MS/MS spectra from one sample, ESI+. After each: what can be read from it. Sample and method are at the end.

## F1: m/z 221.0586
221.0590 (100, C10H10ClN4+ (precursor)), 214.9272 (2), 206.9729 (3), 188.0530 (3), 187.0932 (3), 186.0888 (38), 186.0568 (2), 185.9467 (2), 185.0817 (25, C10H9N4+ loss of HCl), 185.0497 (2), 184.0734 (2), 179.1039 (2), 177.9572 (2), 177.0160 (2), 174.9476 (4), 173.9830 (2), 169.0480 (1), 161.1275 (2), 161.0952 (2), 153.9603 (2), 125.9874 (2), 108.0702 (2)
Result: Ion C10H10ClN4+, likely [M+H]+ of C10H9ClN4; structure open. A better scan would help confirm this. (p = 0.92). It comes off at 77 s.

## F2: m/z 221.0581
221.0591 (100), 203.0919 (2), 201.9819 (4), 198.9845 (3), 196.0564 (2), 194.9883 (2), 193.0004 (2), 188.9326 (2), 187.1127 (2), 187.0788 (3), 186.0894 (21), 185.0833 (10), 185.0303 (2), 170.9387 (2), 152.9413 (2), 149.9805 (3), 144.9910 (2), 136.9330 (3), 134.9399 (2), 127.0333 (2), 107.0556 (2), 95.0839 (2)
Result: Tentative composition C10H10ClN4+. It comes off at 78 s.

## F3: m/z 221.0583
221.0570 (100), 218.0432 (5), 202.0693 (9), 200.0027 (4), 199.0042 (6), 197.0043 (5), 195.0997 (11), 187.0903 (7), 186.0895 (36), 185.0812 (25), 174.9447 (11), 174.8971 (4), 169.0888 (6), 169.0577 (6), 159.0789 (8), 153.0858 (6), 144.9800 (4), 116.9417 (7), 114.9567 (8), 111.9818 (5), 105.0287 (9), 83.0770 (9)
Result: Tentative composition C10H10ClN4+. It comes off at 79 s.

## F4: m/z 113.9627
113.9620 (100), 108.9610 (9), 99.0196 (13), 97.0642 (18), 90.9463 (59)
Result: Likely inorganic or metal-containing ion. A better scan would help confirm this. (p = 0.58). It comes off at 91 s.

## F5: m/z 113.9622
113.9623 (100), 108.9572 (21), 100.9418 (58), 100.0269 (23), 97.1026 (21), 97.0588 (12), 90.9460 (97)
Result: Likely inorganic or metal-containing ion. A better scan would help confirm this. (p = 0.70). It comes off at 93 s.

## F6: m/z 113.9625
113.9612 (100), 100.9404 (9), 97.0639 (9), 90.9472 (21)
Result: Reads as iron adduct ion (FeC2H4NO+). A better scan would help confirm this. (p = 0.94). It comes off at 126 s.

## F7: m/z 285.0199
285.0212 (61, C10H10ClN4O2S+ (precursor)), 274.9714 (2), 250.9609 (2), 203.0683 (2), 186.9935 (3), 185.9359 (2), 157.0155 (11), 156.0103 (100, C6H6NO2S+ from *S(=O)(=O)c1ccc(N)cc1), 147.0364 (2), 141.0519 (3), 130.0139 (2), 129.0835 (2), 108.0444 (11, C6H6NO+), 78.0300 (3)
Result: Likely Sulfachloropyridazine, Nc1ccc(S(=O)(=O)Nc2ccc(Cl)nn2)cc1 (C10H9ClN4O2S, [M+H]+). Class: Benzene and substituted derivatives. (p = 0.73). It comes off at 136 s.
Ranked candidates for C10H9ClN4O2S [M+H]+: Sulfachloropyridazine, Nc1ccc(S(=O)(=O)Nc2ccc(Cl)nn2)cc1, p=0.73; Sulfaclozine, Nc1ccc(S(=O)(=O)Nc2cncc(Cl)n2)cc1, p=0.09; none of these, p=0.18

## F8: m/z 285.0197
285.0178 (49, C10H10ClN4O2S+ (precursor)), 278.0944 (7), 277.0933 (5), 276.9417 (7), 271.9771 (5), 267.1616 (7), 265.0647 (7), 262.9845 (5), 261.0859 (5), 259.0633 (5), 248.9875 (5), 247.0554 (9), 212.9885 (9, C8H6ClN2OS+ loss of C2H4N2O), 182.0302 (5), 170.9733 (5), 158.9960 (5), 157.9673 (6), 156.0113 (100, C6H6NO2S+), 125.0212 (5), 108.0447 (15, C6H6NO+), 92.0461 (5), 80.0468 (6)
Result: [M+H]+ of C10H9ClN4O2S; best candidate, uncertain: Sulfachloropyridazine, Nc1ccc(S(=O)(=O)Nc2ccc(Cl)nn2)cc1. Class: Benzene and substituted derivatives. (p = 0.58). It comes off at 137 s.
Ranked candidates for C10H9ClN4O2S [M+H]+: Sulfachloropyridazine, Nc1ccc(S(=O)(=O)Nc2ccc(Cl)nn2)cc1, p=0.58; Sulfaclozine, Nc1ccc(S(=O)(=O)Nc2cncc(Cl)n2)cc1, p=0.34; none of these, p=0.08

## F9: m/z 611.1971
609.1830 (16), 467.1429 (6), 466.1365 (7), 465.1404 (23, C22H25O11+), 464.1306 (7), 463.1192 (24, C22H23O11+), 449.1510 (5), 432.1440 (5), 413.1252 (6), 304.0857 (13), 304.0418 (6), 303.0848 (100, C16H15O6+), 302.0664 (8), 301.0741 (49, C9H17O11+), 286.0449 (11), 258.0510 (6), 219.0239 (5), 177.0557 (8), 153.0175 (10, C7H5O4+), 147.0612 (6), 129.0541 (22, C6H9O3+), 85.0264 (12)
Result: [M+H]+ of C28H34O15; probably Hesperidin, COc1ccc(C2CC(=O)c3c(O)cc(OC4OC(COC5OC(C)C(O)C(O)C5O)C(O)C(O)C4O)cc3O2)cc1O or a near isomer. Class: Flavonoids. (p = 0.80). It comes off at 165 s.
Ranked candidates for C28H34O15 [M+H]+: Hesperidin, COc1ccc(C2CC(=O)c3c(O)cc(OC4OC(COC5OC(C)C(O)C(O)C5O)C(O)C(O)C4O)cc3O2)cc1O, p=0.34; Neohesperidin, COc1ccc(C2CC(=O)c3c(O)cc(OC4OC(CO)C(O)C(O)C4OC4OC(C)C(O)C(O)C4O)cc3O2)cc1O, p=0.04; Clematin, COc1cc(C2CC(=O)c3c(O)cc(OC4OC(COC5OC(C)C(O)C(O)C5O)C(O)C(O)C4O)cc3O2)ccc1O, p=0.04; COc1ccc(C=CC(=O)c2c(O)cc(OC3OC(CO)C(O)C(O)C3OC3OC(C)C(O)C(O)C3O)cc2O)cc1O, p=0.04; none of these, p=0.54

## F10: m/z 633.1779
633.1786 (100, C28H34NaO15+ (precursor)), 631.1627 (7), 630.6638 (4), 630.1649 (6), 521.0956 (3), 483.1125 (4), 477.1223 (6), 476.1149 (22), 465.1187 (4), 443.0658 (4), 395.0710 (4, C19H16NaO8+), 377.0479 (9), 331.0977 (10), 329.0270 (3), 325.0703 (5, C18H13O6+), 304.0959 (3), 303.0858 (12, C16H15O6+), 177.0525 (7, C8H10NaO3+), 153.0158 (8, C5H6NaO4+), 129.0527 (4, C4H10NaO3+), 85.0268 (4), 83.0462 (3, C3H8NaO+)
Result: Tentative composition C28H34NaO15+. (p = 0.84). It comes off at 166 s.
Ranked candidates for C28H34O15 [M+Na]+: Hesperidin, COc1ccc(C2CC(=O)c3c(O)cc(OC4OC(COC5OC(C)C(O)C(O)C5O)C(O)C(O)C4O)cc3O2)cc1O, p=0.07; COc1cc(O)cc(C2CC(=O)c3c(O)cc(OC4OC(CO)C(O)C(O)C4OC4OC(C)C(O)C(O)C4O)cc3O2)c1, p=0.03; COc1ccc(C2CC(=O)c3c(O)ccc(OC4OC(COC5OC(C)C(O)C(O)C5O)C(O)C(O)C4O)c3O2)cc1O, p=0.03; COc1ccc(C2CC(=O)c3c(O)cc(OC4OCC(O)(COC5OC(C)C(O)C(O)C5O)C(O)C4O)cc3O2)cc1O, p=0.03; Clematin, COc1cc(C2CC(=O)c3c(O)cc(OC4OC(COC5OC(C)C(O)C(O)C5O)C(O)C(O)C4O)cc3O2)ccc1O, p=0.03; none of these, p=0.81

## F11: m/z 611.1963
609.1813 (13), 466.1445 (4), 465.1352 (12, C22H25O11+), 464.1252 (18), 463.1262 (56), 449.1430 (9, C22H25O10+), 431.1127 (4), 345.0959 (9, C18H17O7+), 304.0889 (17), 303.0876 (76, C16H15O6+), 302.0738 (25), 301.0695 (100, C16H13O6+), 286.0481 (14), 258.0778 (4), 258.0519 (12), 229.0531 (3), 178.0718 (4), 177.0560 (9), 153.0208 (4), 147.0655 (4), 129.0517 (7), 85.0269 (13, C4H5O2+)
Result: [M+H]+ of C28H34O15; probably Hesperidin, COc1ccc(C2CC(=O)c3c(O)cc(OC4OC(COC5OC(C)C(O)C(O)C5O)C(O)C(O)C4O)cc3O2)cc1O or a near isomer. Class: Flavonoids. (p = 0.81). It comes off at 168 s.
Ranked candidates for C28H34O15 [M+H]+: Hesperidin, COc1ccc(C2CC(=O)c3c(O)cc(OC4OC(COC5OC(C)C(O)C(O)C5O)C(O)C(O)C4O)cc3O2)cc1O, p=0.34; Neohesperidin, COc1ccc(C2CC(=O)c3c(O)cc(OC4OC(CO)C(O)C(O)C4OC4OC(C)C(O)C(O)C4O)cc3O2)cc1O, p=0.04; Clematin, COc1cc(C2CC(=O)c3c(O)cc(OC4OC(COC5OC(C)C(O)C(O)C5O)C(O)C(O)C4O)cc3O2)ccc1O, p=0.04; COc1ccc(C=CC(=O)c2c(O)cc(OC3OC(CO)C(O)C(O)C3OC3OC(C)C(O)C(O)C3O)cc2O)cc1O, p=0.04; none of these, p=0.54

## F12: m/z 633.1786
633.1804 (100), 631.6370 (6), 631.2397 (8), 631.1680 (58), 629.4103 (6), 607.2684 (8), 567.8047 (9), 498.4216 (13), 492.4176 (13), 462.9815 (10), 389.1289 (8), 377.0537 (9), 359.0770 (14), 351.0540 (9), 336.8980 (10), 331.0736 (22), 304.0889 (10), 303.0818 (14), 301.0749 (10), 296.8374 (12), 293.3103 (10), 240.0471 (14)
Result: Tentative composition C28H34NaO15+. It comes off at 168 s.

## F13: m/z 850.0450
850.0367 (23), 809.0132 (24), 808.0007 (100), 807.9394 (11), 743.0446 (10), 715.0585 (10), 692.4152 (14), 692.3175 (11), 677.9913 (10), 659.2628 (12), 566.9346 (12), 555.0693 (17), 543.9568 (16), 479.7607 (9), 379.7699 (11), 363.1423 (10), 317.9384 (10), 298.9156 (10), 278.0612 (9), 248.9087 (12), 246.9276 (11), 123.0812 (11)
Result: Mass differences fit C3H6 to 808.0007. It comes off at 196 s.

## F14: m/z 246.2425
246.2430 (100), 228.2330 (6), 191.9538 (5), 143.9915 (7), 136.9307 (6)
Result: Ion C14H32NO2+, likely [M+H]+ of C14H31NO2; structure open. It comes off at 253 s.

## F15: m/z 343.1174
343.1161 (100, C19H19O6+ (precursor)), 329.0947 (10), 328.0946 (20), 314.0769 (23), 313.0672 (89, C17H13O6+ loss of C2H6), 305.9159 (6), 286.0526 (12), 285.0790 (22), 259.0933 (9), 207.0480 (8), 181.0081 (9), 154.0194 (5), 153.0158 (18)
Result: Ion C19H19O6+, likely [M+H]+ of C19H18O6; structure open. A better scan would help confirm this. (p = 0.89). It comes off at 293 s.
Ranked candidates for C19H18O6 [M+H]+: 6-Demethoxytangeretin, COc1ccc(-c2cc(=O)c3c(OC)cc(OC)c(OC)c3o2)cc1, p=0.30; Scutellarein tetramethyl ether, COc1ccc(-c2cc(=O)c3c(OC)c(OC)c(OC)cc3o2)cc1, p=0.03; none of these, p=0.67

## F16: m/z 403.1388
403.1377 (100, C21H23O8+ (precursor)), 399.8044 (3), 388.1193 (6), 380.9191 (3), 374.2575 (3), 374.0910 (13), 373.0901 (31, C19H17O8+ loss of C2H6), 358.0613 (3), 357.0999 (3), 349.0755 (3), 344.8786 (3), 334.1115 (3), 330.0777 (4), 327.0559 (3), 313.0645 (3), 300.0972 (3), 293.1351 (3), 287.1652 (3, C18H23O3+), 253.1161 (2), 213.1212 (3), 211.0216 (4, C9H7O6+), 173.0804 (3, C8H13O4+)
Result: Tentatively Nobiletin, COc1ccc(-c2cc(=O)c3c(OC)c(OC)c(OC)c(OC)c3o2)cc1OC or a related isomer (C21H22O8, [M+H]+). Class: Flavonoids. (p = 0.55). It comes off at 314 s.
Ranked candidates for C21H22O8 [M+H]+: Nobiletin, COc1ccc(-c2cc(=O)c3c(OC)c(OC)c(OC)c(OC)c3o2)cc1OC, p=0.07; Hexamethylquercetagetin, COc1ccc(-c2oc3cc(OC)c(OC)c(OC)c3c(=O)c2OC)cc1OC, p=0.05; COc1ccc(OC)c(-c2cc(=O)c3c(OC)c(OC)c(OC)c(OC)c3o2)c1, p=0.04; none of these, p=0.84

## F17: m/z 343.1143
343.1176 (100, C19H19O6+ (precursor)), 330.0745 (5), 329.1055 (3), 328.0995 (7), 313.0699 (26, C17H13O6+ loss of C2H6), 311.0928 (10, C18H15O5+ loss of CH4O), 311.0539 (5), 310.0837 (10), 300.0616 (3), 299.1005 (9), 297.0733 (9, C17H13O5+ loss of C2H6O), 285.0710 (4), 282.0859 (7), 281.0797 (8, C17H13O4+ loss of C2H6O2), 280.0704 (7), 270.0533 (3), 267.0717 (3), 259.9055 (3), 254.0846 (3), 254.0641 (3), 154.0173 (4), 150.0282 (4)
Result: Ion C19H19O6+, likely [M+H]+ of C19H18O6; structure open. A better scan would help confirm this. (p = 0.79). It comes off at 316 s.

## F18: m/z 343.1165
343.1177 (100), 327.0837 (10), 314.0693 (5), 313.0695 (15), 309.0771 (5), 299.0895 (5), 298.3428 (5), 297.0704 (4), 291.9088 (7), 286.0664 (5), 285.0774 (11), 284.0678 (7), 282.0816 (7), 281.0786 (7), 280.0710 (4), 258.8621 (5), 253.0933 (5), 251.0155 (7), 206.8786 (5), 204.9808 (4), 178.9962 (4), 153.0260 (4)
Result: Ion C19H19O6+, likely [M+H]+ of C19H18O6; structure open. It comes off at 319 s.

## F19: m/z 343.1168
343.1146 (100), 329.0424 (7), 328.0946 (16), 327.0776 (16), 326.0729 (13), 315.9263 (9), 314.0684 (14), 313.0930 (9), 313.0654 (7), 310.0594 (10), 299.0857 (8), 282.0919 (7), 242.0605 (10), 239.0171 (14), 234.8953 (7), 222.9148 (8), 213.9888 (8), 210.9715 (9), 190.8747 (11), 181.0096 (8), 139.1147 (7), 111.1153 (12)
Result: Ion formula C19H19O6+; adduct and structure open. A better scan would help confirm this. It comes off at 320 s.

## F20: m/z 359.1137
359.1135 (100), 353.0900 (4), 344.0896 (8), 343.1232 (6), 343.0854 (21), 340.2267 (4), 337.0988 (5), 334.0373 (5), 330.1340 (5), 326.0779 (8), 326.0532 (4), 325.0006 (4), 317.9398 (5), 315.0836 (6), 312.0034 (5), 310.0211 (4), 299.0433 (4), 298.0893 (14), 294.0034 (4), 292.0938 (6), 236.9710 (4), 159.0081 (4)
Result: Tentative composition C19H19O7+. It comes off at 338 s.

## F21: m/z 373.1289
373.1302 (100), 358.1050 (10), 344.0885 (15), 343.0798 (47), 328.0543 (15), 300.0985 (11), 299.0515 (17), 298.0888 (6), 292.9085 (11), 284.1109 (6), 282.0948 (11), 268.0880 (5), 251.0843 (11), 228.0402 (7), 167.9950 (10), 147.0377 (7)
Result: Ion C20H21O7+, likely [M+H]+ of C20H20O7; structure open. It comes off at 343 s.

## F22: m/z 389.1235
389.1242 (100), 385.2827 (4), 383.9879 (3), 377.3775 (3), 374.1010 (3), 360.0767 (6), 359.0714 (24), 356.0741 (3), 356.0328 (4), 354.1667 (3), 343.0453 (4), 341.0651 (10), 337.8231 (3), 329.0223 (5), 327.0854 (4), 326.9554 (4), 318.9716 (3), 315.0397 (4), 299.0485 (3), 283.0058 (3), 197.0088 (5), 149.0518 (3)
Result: Ion C20H21O8+, likely [M+H]+ of C20H20O8; structure open. It comes off at 362 s.

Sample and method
Source: Citrus sinensis
Acquired on: maXis 4G
Run details: material: leaf; strain: Valencia orange; extract: ethanol
Dataset: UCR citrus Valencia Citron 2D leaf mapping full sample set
